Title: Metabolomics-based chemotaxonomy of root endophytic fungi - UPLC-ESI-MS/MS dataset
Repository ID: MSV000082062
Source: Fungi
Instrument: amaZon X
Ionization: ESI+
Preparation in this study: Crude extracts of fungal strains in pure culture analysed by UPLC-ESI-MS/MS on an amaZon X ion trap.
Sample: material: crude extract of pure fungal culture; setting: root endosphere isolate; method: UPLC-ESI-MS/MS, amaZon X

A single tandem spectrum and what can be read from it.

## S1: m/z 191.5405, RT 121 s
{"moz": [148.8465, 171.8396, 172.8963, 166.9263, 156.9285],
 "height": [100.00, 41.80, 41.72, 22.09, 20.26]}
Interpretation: Reads as inorganic or metal-containing ion. (p = 0.65)
